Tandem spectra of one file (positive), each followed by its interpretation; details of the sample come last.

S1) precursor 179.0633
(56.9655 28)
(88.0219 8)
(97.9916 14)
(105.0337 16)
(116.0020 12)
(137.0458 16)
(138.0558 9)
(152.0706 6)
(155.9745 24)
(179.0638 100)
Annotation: Unassigned. The spectrum may be mixed. Eluted at 10.0 min. Collision energy 30.

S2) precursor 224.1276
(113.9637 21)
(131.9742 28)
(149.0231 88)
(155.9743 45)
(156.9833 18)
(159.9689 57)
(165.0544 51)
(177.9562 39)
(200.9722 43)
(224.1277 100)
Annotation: Ion formula probably C12H18NO3+. Much of the strong signal is not assigned to this ion. The spectrum may be mixed. Eluted at 10.0 min. Collision energy 30.

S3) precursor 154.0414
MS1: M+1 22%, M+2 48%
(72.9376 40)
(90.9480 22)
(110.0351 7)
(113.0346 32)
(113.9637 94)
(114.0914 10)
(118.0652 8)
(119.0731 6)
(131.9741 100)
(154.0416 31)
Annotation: Ion formula probably C8H9ClN+. May be an in-source fragment. Much of the strong signal is not assigned to this ion. Eluted at 9.9 min. Collision energy 30.

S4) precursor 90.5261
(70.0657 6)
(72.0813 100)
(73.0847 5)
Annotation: No annotation. The spectrum may be mixed. Eluted at 10.0 min. Collision energy 30.

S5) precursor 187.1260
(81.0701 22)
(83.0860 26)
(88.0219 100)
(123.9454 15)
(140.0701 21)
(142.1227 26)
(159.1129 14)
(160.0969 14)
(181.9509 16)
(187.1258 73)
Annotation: Ion formula probably C9H19N2S+. The call may need more than this one scan. The spectrum may be mixed. Eluted at 10.0 min. Collision energy 30.

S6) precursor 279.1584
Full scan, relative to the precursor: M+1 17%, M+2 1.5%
(57.0706 28) "C4H9+"
(149.0232 100) "C8H5O3+"
(150.0264 5)
Annotation: Tentatively Dibutyl phthalate, CCCCOC(=O)c1ccccc1C(=O)OCCCC or a related isomer (C16H22O4, [M+H]+). Class: Benzene and substituted derivatives. Eluted at 10.0 min. Collision energy 30.
Possible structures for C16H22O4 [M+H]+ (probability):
- Dibutyl phthalate, CCCCOC(=O)c1ccccc1C(=O)OCCCC: 0.55
- Diisobutyl phthalate, CC(C)COC(=O)c1ccccc1C(=O)OCC(C)C: 0.11
- other: 0.34

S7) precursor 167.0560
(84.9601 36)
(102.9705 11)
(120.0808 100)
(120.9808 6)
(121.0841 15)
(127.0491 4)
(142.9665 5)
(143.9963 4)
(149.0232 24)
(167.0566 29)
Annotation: Ion formula probably C6H7N4O2+. The call may need more than this one scan. Much of the strong signal is not assigned to this ion. The spectrum may be mixed. Eluted at 10.0 min. Collision energy 30.

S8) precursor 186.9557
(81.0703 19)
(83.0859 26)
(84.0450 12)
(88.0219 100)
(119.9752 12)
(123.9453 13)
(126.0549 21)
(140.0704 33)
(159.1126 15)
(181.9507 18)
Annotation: No annotation. The spectrum may be mixed. Eluted at 10.0 min. Collision energy 30.

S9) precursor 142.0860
(79.0183 9) "C5H3O+ (C2H9NO lost)"
(88.0235 13)
(100.0759 100) "C5H10NO+ (C2H2O lost)"
(101.0792 9)
(102.0915 9)
(120.0236 10)
(125.0233 10)
(142.0860 4) "precursor"
Annotation: Ion C7H12NO2+, likely [M+H]+ of C7H11NO2; structure open. The spectrum may be mixed. Eluted at 10.0 min. Collision energy 30.

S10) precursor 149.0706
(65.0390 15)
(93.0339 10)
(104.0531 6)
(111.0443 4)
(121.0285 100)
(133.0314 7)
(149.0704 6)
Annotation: By mass alone: 93.0339 C6H5O+, 65.0390 C5H5+. The spectrum may be mixed. Eluted at 10.0 min. Collision energy 30.

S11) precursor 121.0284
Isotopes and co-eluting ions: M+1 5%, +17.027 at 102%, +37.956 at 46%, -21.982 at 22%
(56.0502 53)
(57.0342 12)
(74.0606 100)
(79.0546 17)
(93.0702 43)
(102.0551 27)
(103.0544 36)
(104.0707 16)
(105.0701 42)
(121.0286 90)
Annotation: Ion formula probably C7H5O2+. The call may need more than this one scan. Eluted at 9.9 min. Collision energy 30.

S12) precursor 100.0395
(58.0294 100) "C2H4NO+ (C2H2O lost)"
(60.0451 82)
(69.0340 79)
(82.0655 26)
(98.0602 22)
Annotation: Ion C4H6NO2+, likely [M+H]+ of C4H5NO2; structure open. The spectrum may be mixed. Eluted at 9.9 min. Collision energy 30.

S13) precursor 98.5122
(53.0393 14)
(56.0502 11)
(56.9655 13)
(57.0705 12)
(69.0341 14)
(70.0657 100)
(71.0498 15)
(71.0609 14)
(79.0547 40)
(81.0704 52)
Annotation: No confident match or formula. The spectrum may be mixed. Eluted at 10.0 min. Collision energy 30.

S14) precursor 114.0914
(68.0501 7) "C4H6N+ (C2H6O lost)"
(69.0704 7) "C5H9+ (CH3NO lost)"
(70.0293 9) "C3H4NO+ (C3H8 lost)"
(71.0296 15)
(79.0546 5) "C6H7+ (H2O + NH3 lost)"
(80.0348 7)
(91.0577 6)
(96.0083 5)
(96.0811 4) "C6H10N+ (H2O lost)"
(114.0914 100) "precursor"
Annotation: Ion C6H12NO+, likely [M+H]+ of C6H11NO; structure open. The spectrum may be mixed. Eluted at 10.0 min. Collision energy 30.
Possible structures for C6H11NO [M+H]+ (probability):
- Caprolactam, OC1=NCCCCC1: 0.15
- 2-hydroxyhexanenitrile, CCCCC(O)C#N: 0.06
- other: 0.79

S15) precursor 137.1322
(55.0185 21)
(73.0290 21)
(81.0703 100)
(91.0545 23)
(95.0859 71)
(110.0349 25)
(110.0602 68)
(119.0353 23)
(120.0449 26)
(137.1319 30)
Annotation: The ion is C10H17+. The spectrum may be mixed. Eluted at 9.9 min. Collision energy 30.

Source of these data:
Source: Mus musculus
MS platform: Thermo Q Exactive Orbitrap
Study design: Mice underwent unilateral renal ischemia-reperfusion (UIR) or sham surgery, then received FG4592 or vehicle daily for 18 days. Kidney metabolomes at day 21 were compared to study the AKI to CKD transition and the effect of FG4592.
Material: kidney
Time: day 21 after surgery
Treatment: unilateral ischemia-reperfusion (UIR)
Strain: C57BL/6
Method: positive mode
Dataset: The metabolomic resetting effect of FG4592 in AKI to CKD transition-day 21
